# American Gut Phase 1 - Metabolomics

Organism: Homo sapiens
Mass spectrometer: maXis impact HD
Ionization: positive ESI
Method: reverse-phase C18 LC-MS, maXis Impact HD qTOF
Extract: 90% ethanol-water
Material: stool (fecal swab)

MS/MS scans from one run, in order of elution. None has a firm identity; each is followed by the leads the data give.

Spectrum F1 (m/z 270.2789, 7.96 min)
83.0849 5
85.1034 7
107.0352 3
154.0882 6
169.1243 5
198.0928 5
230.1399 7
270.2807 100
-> Best ion formula, uncertain: C17H36NO+. A better scan would help confirm this.

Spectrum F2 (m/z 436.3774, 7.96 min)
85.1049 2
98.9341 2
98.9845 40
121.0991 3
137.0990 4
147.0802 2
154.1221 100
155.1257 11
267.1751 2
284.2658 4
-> Best ion formula, uncertain: C27H50NO3+. A better scan would help confirm this.
Peak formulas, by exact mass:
154.1221: C9H16NO+

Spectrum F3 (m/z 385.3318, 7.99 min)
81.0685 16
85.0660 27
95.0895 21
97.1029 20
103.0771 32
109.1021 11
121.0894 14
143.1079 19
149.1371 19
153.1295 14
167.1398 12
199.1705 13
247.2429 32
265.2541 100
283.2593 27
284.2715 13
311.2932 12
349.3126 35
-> Best ion formula, uncertain: C23H45O4+.

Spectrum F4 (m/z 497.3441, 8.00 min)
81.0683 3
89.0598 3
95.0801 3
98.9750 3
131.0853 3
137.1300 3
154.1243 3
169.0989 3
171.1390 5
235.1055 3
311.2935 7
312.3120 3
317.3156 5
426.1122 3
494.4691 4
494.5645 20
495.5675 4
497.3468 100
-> Best ion formula, uncertain: C26H50NaO7+. This ion alone may not settle the call.

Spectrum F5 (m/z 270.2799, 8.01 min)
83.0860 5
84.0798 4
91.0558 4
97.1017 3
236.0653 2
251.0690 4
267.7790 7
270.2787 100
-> Best ion formula, uncertain: C17H36NO+. A better scan would help confirm this.

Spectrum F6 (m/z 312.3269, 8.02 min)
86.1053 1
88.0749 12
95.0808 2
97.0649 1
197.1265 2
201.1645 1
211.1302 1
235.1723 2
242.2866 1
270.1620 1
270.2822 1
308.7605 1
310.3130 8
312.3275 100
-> The ion is C20H42NO+. A better scan would help confirm this.

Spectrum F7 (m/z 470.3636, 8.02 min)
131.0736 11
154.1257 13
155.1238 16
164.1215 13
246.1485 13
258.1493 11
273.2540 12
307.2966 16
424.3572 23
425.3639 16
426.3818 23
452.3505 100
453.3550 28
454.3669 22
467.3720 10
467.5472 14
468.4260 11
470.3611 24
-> Best ion formula, uncertain: C30H48NO3+.

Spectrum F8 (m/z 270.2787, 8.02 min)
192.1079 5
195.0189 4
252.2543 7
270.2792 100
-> Best ion formula, uncertain: C17H36NO+. A better scan would help confirm this.
